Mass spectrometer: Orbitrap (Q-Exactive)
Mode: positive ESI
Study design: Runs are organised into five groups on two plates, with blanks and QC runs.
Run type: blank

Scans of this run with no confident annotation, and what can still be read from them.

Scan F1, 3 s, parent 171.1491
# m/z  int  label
83.0861  0.11  C6H11+
89.0714  0.64  C3H9N2O+
97.1021  0.02
111.0452  0.02
125.9621  0.02
130.9680  0.06
139.0404  0.05
148.9768  0.18
149.9419  0.02
171.1489  1.00  precursor
ID: Ion C9H19N2O+, likely [M+H]+ of C9H18N2O; structure open. (p = 0.88).
Chance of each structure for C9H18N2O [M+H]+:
3-Cyclohexyl-1,1-dimethylurea, CN(C)C(=O)NC1CCCCC1, p=0.24
1-Cyclohexyl-3-ethylurea, CCNC(=O)NC1CCCCC1, p=0.05
something else, p=0.71

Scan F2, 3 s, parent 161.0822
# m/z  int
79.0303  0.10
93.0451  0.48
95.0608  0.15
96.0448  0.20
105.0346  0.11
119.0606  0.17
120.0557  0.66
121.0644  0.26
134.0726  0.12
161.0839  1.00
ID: Neutral losses: HCN to 134.0726. Low-mass fragments fit 120.0557 C6H6N3+, 119.0606 C7H7N2+, 96.0448 C5H6NO+, 93.0451 C5H5N2+. No confident formula. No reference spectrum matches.

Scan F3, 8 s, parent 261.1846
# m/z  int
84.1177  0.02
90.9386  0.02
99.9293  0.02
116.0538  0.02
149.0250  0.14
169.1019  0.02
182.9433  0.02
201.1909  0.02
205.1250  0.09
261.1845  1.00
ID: Best ion formula, uncertain: C17H25O2+. This scan alone may not settle the call.

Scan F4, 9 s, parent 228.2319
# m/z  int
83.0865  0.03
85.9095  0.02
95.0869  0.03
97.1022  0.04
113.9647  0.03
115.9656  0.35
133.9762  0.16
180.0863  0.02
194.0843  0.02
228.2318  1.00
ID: Ion formula C14H30NO+; adduct and structure open. This scan alone may not settle the call.

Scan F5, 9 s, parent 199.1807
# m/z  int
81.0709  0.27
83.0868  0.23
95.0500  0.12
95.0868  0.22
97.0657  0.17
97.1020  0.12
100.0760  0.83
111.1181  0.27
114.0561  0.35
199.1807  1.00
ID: Best ion formula, uncertain: C11H23N2O+. Another ion of the same compound would help confirm this.

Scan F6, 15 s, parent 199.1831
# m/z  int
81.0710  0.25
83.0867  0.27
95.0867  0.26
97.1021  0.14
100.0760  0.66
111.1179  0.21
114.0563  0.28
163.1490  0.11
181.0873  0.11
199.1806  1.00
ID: No confident formula. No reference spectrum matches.

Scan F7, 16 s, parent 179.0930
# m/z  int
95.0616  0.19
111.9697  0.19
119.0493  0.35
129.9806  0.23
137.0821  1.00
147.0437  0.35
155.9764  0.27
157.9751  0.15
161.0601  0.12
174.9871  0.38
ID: Best ion formula, uncertain: C8H11N4O+.

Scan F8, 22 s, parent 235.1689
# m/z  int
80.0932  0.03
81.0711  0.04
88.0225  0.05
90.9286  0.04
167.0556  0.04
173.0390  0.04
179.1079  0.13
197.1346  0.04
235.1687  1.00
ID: Ion formula C15H23O2+; adduct and structure open. This scan alone may not settle the call.

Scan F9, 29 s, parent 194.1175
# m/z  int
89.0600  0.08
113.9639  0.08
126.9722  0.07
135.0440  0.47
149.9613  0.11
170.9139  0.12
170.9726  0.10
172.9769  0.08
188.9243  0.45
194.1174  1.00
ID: Ion formula C11H16NO2+; adduct and structure open.

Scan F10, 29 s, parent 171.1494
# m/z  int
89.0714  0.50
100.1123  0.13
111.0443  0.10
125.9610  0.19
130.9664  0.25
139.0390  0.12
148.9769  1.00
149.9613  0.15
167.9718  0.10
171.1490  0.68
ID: Best ion formula, uncertain: C9H19N2O+. Much of the strong signal is not assigned to this ion.

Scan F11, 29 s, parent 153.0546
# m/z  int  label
83.0609  0.13
93.0339  0.16  C6H5O+
95.0496  0.15  C6H7O+
110.0715  0.55
111.0443  1.00  C6H7O2+
111.0797  0.48
124.0873  0.11
125.0597  0.65  C7H9O2+
135.0798  0.15
153.0545  0.35  precursor
ID: Ion C8H9O3+, likely [M+H]+ of C8H8O3; structure open. (p = 0.75).
Chance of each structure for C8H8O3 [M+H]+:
Vanillin, COc1cc(C=O)ccc1O, p=0.12
something else, p=0.88

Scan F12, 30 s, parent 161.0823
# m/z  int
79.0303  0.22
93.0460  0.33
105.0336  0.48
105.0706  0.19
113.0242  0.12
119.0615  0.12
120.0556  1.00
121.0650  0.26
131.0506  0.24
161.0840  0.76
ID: Low-mass fragments fit 121.0650 C8H9O+, 120.0556 C6H6N3+, 105.0706 C8H9+. No confident formula. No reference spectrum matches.

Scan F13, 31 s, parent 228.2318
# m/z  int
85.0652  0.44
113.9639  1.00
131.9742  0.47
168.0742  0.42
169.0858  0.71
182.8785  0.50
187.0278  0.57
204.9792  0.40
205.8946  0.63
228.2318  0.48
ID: Best ion formula, uncertain: C14H30NO+. This scan alone may not settle the call. Much of the strong signal is not assigned to this ion.

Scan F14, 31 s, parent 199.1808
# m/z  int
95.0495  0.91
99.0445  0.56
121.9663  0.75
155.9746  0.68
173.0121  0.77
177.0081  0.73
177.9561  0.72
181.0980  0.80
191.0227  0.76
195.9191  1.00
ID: No confident formula. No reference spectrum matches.

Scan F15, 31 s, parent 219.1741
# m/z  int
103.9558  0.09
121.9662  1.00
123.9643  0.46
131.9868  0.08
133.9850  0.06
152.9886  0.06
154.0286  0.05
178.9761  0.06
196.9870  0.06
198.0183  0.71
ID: Best ion formula, uncertain: C15H23O+. This scan alone may not settle the call. Much of the strong signal is not assigned to this ion.

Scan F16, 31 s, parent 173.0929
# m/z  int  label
84.0812  0.11  C5H10N+
94.0655  0.02
95.0495  0.04
112.0758  1.00  C6H10NO+
113.0598  0.04
113.0791  0.09
121.9662  0.44
130.0862  0.11  C6H12NO2+
131.9868  0.03
138.0547  0.03
ID: Ion C7H13N2O3+, likely [M+H]+ of C7H12N2O3; structure open. (p = 0.83)

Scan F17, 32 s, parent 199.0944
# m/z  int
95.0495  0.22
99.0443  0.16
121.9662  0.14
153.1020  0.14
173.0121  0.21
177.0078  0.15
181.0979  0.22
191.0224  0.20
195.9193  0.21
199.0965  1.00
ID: Best ion formula, uncertain: C10H15O4+. Much of the strong signal is not assigned to this ion.

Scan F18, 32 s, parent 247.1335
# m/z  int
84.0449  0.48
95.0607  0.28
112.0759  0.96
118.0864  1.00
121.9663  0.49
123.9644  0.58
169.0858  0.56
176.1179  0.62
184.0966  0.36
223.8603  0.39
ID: Neutral losses: C6H6 to 169.0858. Low-mass fragments fit 112.0759 C6H10NO+, 95.0607 C5H7N2+, 84.0449 C4H6NO+. Often a marker: 84.0449 (glutamate or glutamine fragment); isomers are possible. No confident formula. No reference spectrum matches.

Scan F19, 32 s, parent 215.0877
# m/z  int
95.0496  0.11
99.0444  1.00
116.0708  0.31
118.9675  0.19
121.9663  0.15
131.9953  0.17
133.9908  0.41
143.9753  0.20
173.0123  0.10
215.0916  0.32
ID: Best ion formula, uncertain: C8H16NaO5+. This spectrum alone may not be enough to confirm it.

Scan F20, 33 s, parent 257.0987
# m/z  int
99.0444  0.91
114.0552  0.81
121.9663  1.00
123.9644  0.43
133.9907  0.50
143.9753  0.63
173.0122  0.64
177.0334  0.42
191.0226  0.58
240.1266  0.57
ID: Low-mass fragments fit 99.0444 C5H7O2+. No confident formula. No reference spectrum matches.

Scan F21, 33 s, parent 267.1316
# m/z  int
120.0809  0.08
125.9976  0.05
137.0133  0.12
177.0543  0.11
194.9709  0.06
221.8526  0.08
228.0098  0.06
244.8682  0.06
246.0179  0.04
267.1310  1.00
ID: No confident formula. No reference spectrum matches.

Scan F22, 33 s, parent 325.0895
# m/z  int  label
104.1073  0.09
150.0659  0.06
178.9763  0.09
184.0731  0.09
192.0765  1.00
193.0802  0.20
196.9866  0.14
198.9847  0.04  C5H4NaO7+
260.9061  0.10
325.0888  0.81  precursor
ID: Best ion formula, uncertain: C13H18NaO8+. (p = 0.85)

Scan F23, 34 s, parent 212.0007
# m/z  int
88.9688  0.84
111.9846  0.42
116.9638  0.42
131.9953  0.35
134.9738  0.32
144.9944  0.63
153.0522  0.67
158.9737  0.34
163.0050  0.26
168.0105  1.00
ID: Reads as iron adduct ion (FeC7H10NO3+). (p = 0.93)

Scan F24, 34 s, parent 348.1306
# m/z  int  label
176.0817  0.11  C9H10N3O+
188.0817  0.09  C10H10N3O+
203.0925  0.15
214.0609  0.14  C11H8N3O2+
216.0882  0.28  C10H10N5O+
259.0820  0.09  C12H11N4O3+
264.9953  0.11
303.1081  0.52  C14H15N4O4+
304.1121  0.12
348.1297  1.00  precursor
ID: Likely Kinetin Riboside, OCC1OC(n2cnc3c(NCc4ccco4)ncnc32)C(O)C1O or a close isomer (C15H17N5O5, [M+H]+). (p = 0.89).
Chance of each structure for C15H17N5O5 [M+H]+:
Kinetin Riboside, OCC1OC(n2cnc3c(NCc4ccco4)ncnc32)C(O)C1O, p=0.47
CC#Cc1nc(N)c2c(C(N)=O)cn(C3OC(CO)C(O)C3O)c2n1, p=0.06
something else, p=0.47

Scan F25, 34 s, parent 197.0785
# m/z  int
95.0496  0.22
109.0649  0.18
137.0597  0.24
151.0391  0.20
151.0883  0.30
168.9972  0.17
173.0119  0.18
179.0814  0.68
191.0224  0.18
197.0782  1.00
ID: Ion formula C8H14NaO4+; adduct and structure open. Another ion of the same compound would help confirm this.

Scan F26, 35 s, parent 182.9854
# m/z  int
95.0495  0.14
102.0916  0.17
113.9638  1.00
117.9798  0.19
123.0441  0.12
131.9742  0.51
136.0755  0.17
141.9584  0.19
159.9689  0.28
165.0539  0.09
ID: Reads as iron adduct ion (FeC5H7N2O2+). This scan alone may not settle the call. (p = 0.92)

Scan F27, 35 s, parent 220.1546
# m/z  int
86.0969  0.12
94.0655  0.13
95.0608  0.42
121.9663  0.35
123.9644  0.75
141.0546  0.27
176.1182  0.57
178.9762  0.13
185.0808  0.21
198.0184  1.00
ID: Best ion formula, uncertain: C10H22NO4+. This scan alone may not settle the call. Much of the strong signal is not assigned to this ion.

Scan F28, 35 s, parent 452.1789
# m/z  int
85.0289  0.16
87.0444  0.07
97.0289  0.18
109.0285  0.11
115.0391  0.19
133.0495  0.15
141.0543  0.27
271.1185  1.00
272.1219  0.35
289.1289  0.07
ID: Low-mass fragments fit 115.0391 C5H7O3+, 109.0285 C6H5O2+, 97.0289 C5H5O2+, 87.0444 C4H7O2+, 85.0289 C4H5O2+. No confident formula. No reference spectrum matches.

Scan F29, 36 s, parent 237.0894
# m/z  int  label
94.0655  0.48  C6H8N+
121.9662  0.31
123.9644  0.38
136.0756  1.00  C8H10NO+
146.0598  0.78  C9H8NO+
150.0549  0.30  C8H8NO2+
174.0548  0.71  C10H8NO2+
192.0653  0.95  C10H10NO3+
202.0496  0.36  C11H8NO3+
220.0599  0.31  C11H10NO4+
ID: [M+H]+ of C11H12N2O4; a weak lead is Formylkynurenine, NC(CC(=O)c1ccccc1NC=O)C(=O)O or something close to it. (p = 0.65).
Chance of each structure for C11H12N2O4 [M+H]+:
Formylkynurenine, NC(CC(=O)c1ccccc1NC=O)C(=O)O, p=0.21
something else, p=0.79

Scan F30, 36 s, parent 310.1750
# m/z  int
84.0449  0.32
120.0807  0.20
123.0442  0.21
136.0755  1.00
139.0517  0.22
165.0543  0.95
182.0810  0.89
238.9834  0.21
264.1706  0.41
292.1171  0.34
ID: Neutral losses: CH2O2 to 264.1706. Low-mass fragments fit 123.0442 C7H7O2+, 120.0807 C8H10N+, 84.0449 C4H6NO+. Often a marker: 120.0807 (phenylalanine immonium), 84.0449 (glutamate or glutamine fragment); isomers are possible. Formula candidates: C15H24N3O4+ (48% of fragment height). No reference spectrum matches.

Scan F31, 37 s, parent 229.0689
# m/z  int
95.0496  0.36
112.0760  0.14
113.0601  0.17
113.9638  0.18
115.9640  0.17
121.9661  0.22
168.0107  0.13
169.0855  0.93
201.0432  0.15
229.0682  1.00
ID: Low-mass fragments fit 113.0601 C6H9O2+. No confident formula. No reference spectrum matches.

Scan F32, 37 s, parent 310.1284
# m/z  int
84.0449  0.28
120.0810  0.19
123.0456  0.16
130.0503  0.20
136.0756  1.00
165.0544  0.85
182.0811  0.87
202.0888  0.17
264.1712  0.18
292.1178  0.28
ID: Neutral losses: H2O to 292.1178. Low-mass fragments fit 136.0756 C8H10NO+, 130.0503 C5H8NO3+, 120.0810 C8H10N+, 84.0449 C4H6NO+. Often a marker: 136.0756 (tyrosine immonium), 120.0810 (phenylalanine immonium), 84.0449 (glutamate or glutamine fragment); isomers are possible. No confident formula. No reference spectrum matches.

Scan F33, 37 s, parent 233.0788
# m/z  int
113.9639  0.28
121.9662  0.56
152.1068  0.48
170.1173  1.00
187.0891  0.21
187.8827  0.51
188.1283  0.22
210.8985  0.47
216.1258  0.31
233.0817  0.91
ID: No confident formula. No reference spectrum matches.

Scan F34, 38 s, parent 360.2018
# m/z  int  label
85.0289  0.20  C4H5O2+
86.0969  0.20
89.0602  0.28  C4H9O2+
120.0809  1.00
127.0389  0.13  C6H7O3+
133.0859  0.18  C6H13O3+
145.0493  0.16  C6H9O4+
166.0861  0.88  C9H12NO2+
167.0915  0.11
195.1225  0.61  C8H19O5+
ID: Best ion formula, uncertain: C17H30NO7+. This scan alone may not settle the call. (p = 0.83)
